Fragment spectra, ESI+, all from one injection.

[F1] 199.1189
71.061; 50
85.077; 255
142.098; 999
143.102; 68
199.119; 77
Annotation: [M+H]+ of C8H14N4O2; best candidate, uncertain: Mebicar, CN1C(=O)N(C)C2C1N(C)C(=O)N2C. It comes off at 1.7 min.
Peak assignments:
- 199.119 = C8H15N4O2+ precursor
- 142.098 = C6H12N3O+
- 85.077 = C4H9N2+
- 71.061 = C3H7N2+
Candidates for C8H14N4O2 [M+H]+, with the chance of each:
- Mebicar, CN1C(=O)N(C)C2C1N(C)C(=O)N2C 0.67
- CN1C(=O)N(C)C2(C)C1NC(=O)N2C 0.05
- CN1C(=O)NC2(C)C1N(C)C(=O)N2C (in silico) 0.03
- something else 0.25

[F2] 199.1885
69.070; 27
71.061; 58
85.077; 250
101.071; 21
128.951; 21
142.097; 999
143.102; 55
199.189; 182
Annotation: Ion formula probably C12H24NO+. What was isolated is the M+1 isotope of that ion. It comes off at 1.7 min.

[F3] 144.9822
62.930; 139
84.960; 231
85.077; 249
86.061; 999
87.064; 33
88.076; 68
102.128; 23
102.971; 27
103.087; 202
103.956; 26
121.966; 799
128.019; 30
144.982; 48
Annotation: Likely iron adduct ion: FeC3H7NO2+. A better scan would help confirm this. It comes off at 1.7 min.

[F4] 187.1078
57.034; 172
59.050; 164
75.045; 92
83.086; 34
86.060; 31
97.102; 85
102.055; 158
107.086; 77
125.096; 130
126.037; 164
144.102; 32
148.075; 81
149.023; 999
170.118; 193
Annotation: Composition C8H15N2O3+; not identified further. A better scan would help confirm this. Much of the strong signal is not assigned to this ion. It comes off at 1.8 min.

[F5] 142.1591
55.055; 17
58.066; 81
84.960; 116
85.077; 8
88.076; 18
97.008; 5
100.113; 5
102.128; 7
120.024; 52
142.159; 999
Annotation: Ion formula probably C9H20N+. The call may need more than this one scan. It comes off at 1.7 min.

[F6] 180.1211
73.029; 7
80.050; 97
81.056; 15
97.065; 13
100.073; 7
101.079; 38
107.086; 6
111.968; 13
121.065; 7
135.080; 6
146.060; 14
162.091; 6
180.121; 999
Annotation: Formula: undetermined. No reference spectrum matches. It comes off at 1.7 min.

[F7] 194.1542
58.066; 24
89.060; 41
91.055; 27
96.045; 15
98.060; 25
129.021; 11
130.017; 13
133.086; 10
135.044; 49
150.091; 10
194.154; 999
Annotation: Ion formula probably C12H20NO+. The call may need more than this one scan. It comes off at 1.7 min.

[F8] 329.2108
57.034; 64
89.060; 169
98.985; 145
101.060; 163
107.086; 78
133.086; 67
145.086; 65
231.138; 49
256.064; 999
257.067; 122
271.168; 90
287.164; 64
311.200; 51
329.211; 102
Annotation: Likely formula C21H28O3 ([M+H]+, ion C21H29O3+). Much of the strong signal is not assigned to this ion. It comes off at 1.7 min.

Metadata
Study organism: Water
Material: river water passive sampler extract
Method: in-house method, reversed-phase LC-HRMS
Accession: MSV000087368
